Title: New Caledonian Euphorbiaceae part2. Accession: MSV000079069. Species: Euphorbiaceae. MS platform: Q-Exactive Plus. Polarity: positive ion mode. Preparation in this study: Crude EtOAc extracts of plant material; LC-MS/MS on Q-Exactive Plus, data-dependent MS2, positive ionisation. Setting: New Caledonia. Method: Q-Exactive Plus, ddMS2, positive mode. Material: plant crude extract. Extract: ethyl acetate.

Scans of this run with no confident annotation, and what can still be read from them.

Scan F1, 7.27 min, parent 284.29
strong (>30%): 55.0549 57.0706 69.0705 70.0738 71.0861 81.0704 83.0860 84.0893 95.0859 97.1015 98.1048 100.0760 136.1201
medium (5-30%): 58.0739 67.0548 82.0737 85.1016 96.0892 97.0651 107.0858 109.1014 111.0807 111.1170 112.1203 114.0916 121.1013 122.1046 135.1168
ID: Low-mass fragments fit 83.0860 C6H11+, 81.0704 C6H9+, 71.0861 C5H11+, 69.0705 C5H9+, 67.0548 C5H7+, 57.0706 C4H9+, 55.0549 C4H7+. No confident formula. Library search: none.

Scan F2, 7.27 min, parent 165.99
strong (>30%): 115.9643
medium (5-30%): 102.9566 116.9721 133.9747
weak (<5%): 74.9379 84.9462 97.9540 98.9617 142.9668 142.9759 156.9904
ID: Likely inorganic or metal-containing ion. Confidence 0.80.

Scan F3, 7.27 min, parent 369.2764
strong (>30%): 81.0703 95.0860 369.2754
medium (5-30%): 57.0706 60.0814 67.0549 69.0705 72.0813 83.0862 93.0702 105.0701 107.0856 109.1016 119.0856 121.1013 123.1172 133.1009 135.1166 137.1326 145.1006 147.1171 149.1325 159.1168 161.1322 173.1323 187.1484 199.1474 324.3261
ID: Low-mass fragments fit 173.1323 C13H17+, 161.1322 C12H17+, 159.1168 C12H15+, 149.1325 C11H17+, 147.1171 C11H15+, 137.1326 C10H17+, 123.1172 C9H15+, 119.0856 C9H11+, 109.1016 C8H13+, 107.0856 C8H11+, 105.0701 C8H9+, 95.0860 C7H11+, 93.0702 C7H9+, 83.0862 C6H11+, 81.0703 C6H9+, 72.0813 C4H10N+, 69.0705 C5H9+, 67.0549 C5H7+, 60.0814 C3H10N+. No confident formula. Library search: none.

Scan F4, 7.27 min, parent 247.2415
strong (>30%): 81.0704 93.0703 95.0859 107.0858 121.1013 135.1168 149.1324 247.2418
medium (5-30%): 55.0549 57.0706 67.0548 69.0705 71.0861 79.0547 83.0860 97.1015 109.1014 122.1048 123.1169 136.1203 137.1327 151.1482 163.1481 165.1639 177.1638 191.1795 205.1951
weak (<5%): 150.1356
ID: Low-mass fragments fit 165.1639 C12H21+, 163.1481 C12H19+, 151.1482 C11H19+, 149.1324 C11H17+, 137.1327 C10H17+, 123.1169 C9H15+, 109.1014 C8H13+, 107.0858 C8H11+, 97.1015 C7H13+, 95.0859 C7H11+, 93.0703 C7H9+, 83.0860 C6H11+, 81.0704 C6H9+, 79.0547 C6H7+, 71.0861 C5H11+, 69.0705 C5H9+, 67.0548 C5H7+, 57.0706 C4H9+, 55.0549 C4H7+. No confident formula. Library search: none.

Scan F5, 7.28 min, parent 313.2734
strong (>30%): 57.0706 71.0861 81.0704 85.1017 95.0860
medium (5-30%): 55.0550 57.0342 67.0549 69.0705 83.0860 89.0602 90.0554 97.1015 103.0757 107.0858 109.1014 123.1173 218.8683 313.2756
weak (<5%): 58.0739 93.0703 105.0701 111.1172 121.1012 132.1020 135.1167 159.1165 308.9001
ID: Low-mass fragments fit 123.1173 C9H15+, 109.1014 C8H13+, 107.0858 C8H11+, 103.0757 C5H11O2+, 97.1015 C7H13+, 95.0860 C7H11+, 90.0554 C3H8NO2+, 89.0602 C4H9O2+, 85.1017 C6H13+, 83.0860 C6H11+, 81.0704 C6H9+, 71.0861 C5H11+, 69.0705 C5H9+, 67.0549 C5H7+. No confident formula. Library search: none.

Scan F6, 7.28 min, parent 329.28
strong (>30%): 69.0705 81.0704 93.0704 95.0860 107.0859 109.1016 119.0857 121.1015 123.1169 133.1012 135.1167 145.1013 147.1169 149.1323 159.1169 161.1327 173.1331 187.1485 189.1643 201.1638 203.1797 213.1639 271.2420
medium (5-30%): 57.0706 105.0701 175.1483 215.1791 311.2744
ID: Low-mass fragments fit 149.1323 C11H17+, 123.1169 C9H15+, 119.0857 C9H11+, 109.1016 C8H13+, 107.0859 C8H11+, 105.0701 C8H9+, 95.0860 C7H11+, 93.0704 C7H9+, 81.0704 C6H9+, 69.0705 C5H9+. No confident formula. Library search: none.

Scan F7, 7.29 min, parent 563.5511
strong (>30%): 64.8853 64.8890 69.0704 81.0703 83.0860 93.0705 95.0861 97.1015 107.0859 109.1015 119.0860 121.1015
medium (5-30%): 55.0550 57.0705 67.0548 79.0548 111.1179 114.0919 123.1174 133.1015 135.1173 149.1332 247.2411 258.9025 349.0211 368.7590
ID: Low-mass fragments fit 149.1332 C11H17+, 123.1174 C9H15+, 119.0860 C9H11+, 114.0919 C6H12NO+, 109.1015 C8H13+, 107.0859 C8H11+, 97.1015 C7H13+, 95.0861 C7H11+, 93.0705 C7H9+, 83.0860 C6H11+, 81.0703 C6H9+, 79.0548 C6H7+, 69.0704 C5H9+, 67.0548 C5H7+, 57.0705 C4H9+. No confident formula. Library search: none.

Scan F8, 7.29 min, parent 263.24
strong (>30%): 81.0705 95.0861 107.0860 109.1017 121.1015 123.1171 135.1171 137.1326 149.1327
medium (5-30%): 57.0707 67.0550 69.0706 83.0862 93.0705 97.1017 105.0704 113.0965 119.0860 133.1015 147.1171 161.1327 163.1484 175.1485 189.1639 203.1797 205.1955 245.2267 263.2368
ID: No confident formula. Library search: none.

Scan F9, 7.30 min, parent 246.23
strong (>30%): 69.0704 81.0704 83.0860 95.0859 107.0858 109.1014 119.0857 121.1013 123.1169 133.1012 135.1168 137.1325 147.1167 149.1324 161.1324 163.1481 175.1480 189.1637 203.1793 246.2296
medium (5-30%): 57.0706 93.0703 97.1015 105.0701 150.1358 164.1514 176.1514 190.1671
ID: No confident formula. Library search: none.

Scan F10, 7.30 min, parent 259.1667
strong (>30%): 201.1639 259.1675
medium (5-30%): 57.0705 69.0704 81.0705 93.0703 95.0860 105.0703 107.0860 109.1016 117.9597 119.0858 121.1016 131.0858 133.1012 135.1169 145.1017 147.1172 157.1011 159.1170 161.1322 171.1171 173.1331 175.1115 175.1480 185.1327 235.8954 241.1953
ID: Low-mass fragments fit 161.1322 C12H17+, 147.1172 C11H15+, 119.0858 C9H11+, 109.1016 C8H13+, 107.0860 C8H11+, 105.0703 C8H9+, 95.0860 C7H11+, 93.0703 C7H9+, 81.0705 C6H9+, 69.0704 C5H9+, 57.0705 C4H9+. No confident formula. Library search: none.

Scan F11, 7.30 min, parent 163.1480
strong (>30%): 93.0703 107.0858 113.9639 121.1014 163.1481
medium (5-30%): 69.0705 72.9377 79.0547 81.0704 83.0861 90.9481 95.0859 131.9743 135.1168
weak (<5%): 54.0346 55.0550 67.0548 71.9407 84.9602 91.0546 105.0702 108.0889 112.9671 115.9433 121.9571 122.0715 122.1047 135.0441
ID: Low-mass fragments fit 107.0858 C8H11+, 95.0859 C7H11+, 93.0703 C7H9+, 83.0861 C6H11+, 81.0704 C6H9+, 79.0547 C6H7+, 69.0705 C5H9+. No confident formula. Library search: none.

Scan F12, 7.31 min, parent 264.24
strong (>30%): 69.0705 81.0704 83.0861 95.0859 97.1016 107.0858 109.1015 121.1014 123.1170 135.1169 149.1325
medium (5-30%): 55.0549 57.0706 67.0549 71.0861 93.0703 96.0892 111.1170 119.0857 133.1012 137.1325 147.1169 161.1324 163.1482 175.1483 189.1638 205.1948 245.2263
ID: The ion is C18H31O+. What was isolated is the M+1 isotope of that ion. Confidence 0.98.

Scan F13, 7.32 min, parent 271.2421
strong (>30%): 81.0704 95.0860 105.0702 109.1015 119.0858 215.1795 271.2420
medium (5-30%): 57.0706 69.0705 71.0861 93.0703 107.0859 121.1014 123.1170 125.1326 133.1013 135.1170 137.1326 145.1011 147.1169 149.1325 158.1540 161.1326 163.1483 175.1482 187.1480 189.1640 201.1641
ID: Low-mass fragments fit 163.1483 C12H19+, 161.1326 C12H17+, 149.1325 C11H17+, 147.1169 C11H15+, 145.1011 C11H13+, 137.1326 C10H17+, 125.1326 C9H17+, 123.1170 C9H15+, 119.0858 C9H11+, 109.1015 C8H13+, 107.0859 C8H11+, 105.0702 C8H9+, 95.0860 C7H11+, 93.0703 C7H9+, 81.0704 C6H9+, 71.0861 C5H11+, 69.0705 C5H9+. No confident formula. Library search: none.

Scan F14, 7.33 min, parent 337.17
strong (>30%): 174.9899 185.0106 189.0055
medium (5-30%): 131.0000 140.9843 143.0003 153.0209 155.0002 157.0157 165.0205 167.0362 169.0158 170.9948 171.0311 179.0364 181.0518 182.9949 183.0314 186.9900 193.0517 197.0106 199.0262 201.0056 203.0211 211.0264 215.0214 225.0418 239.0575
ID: Likely nickel adduct ion: NiC15H35O2S+. Confidence 0.66.

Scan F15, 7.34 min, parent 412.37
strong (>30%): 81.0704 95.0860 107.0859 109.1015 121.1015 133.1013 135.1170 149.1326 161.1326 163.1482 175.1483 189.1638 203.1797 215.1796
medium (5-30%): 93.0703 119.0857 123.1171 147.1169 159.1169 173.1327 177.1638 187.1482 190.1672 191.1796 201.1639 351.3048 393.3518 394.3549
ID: Low-mass fragments fit 173.1327 C13H17+, 163.1482 C12H19+, 161.1326 C12H17+, 159.1169 C12H15+, 149.1326 C11H17+, 147.1169 C11H15+, 123.1171 C9H15+, 119.0857 C9H11+, 109.1015 C8H13+, 107.0859 C8H11+, 95.0860 C7H11+, 93.0703 C7H9+, 81.0704 C6H9+. No confident formula. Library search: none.

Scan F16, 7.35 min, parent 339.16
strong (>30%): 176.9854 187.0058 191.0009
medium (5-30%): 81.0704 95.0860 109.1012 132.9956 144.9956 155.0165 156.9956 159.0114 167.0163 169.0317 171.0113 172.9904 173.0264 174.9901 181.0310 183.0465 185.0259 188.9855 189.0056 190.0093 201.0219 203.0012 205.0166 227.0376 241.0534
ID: Low-mass fragments fit 109.1012 C8H13+, 95.0860 C7H11+, 81.0704 C6H9+. No confident formula. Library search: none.

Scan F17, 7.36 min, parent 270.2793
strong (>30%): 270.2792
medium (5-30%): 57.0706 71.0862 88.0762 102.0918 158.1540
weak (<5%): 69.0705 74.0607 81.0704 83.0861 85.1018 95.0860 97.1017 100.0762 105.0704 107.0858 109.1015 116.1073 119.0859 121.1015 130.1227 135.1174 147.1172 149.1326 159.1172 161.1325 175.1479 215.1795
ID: Low-mass fragments fit 158.1540 C9H20NO+, 130.1227 C7H16NO+, 116.1073 C6H14NO+, 102.0918 C5H12NO+, 100.0762 C5H10NO+, 97.1017 C7H13+, 88.0762 C4H10NO+, 85.1018 C6H13+, 83.0861 C6H11+, 74.0607 C3H8NO+, 71.0862 C5H11+, 69.0705 C5H9+. No confident formula. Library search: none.

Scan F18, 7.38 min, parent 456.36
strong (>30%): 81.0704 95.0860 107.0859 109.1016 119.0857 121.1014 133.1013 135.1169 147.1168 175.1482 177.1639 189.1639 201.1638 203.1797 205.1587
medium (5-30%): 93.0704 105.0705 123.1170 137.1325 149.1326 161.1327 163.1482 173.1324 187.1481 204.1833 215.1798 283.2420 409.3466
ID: Low-mass fragments fit 173.1324 C13H17+, 163.1482 C12H19+, 161.1327 C12H17+, 149.1326 C11H17+, 147.1168 C11H15+, 137.1325 C10H17+, 123.1170 C9H15+, 119.0857 C9H11+, 109.1016 C8H13+, 107.0859 C8H11+, 105.0705 C8H9+, 95.0860 C7H11+, 93.0704 C7H9+, 81.0704 C6H9+. No confident formula. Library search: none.

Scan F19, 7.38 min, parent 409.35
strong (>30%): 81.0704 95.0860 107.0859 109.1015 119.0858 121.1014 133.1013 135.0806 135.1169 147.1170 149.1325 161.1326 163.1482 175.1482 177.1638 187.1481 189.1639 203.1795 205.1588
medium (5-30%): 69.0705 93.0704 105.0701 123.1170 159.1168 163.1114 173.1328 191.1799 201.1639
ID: Low-mass fragments fit 173.1328 C13H17+, 163.1482 C12H19+, 161.1326 C12H17+, 159.1168 C12H15+, 149.1325 C11H17+, 147.1170 C11H15+, 135.0806 C9H11O+, 123.1170 C9H15+, 119.0858 C9H11+, 109.1015 C8H13+, 107.0859 C8H11+, 105.0701 C8H9+, 95.0860 C7H11+, 93.0704 C7H9+, 81.0704 C6H9+, 69.0705 C5H9+. No confident formula. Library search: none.
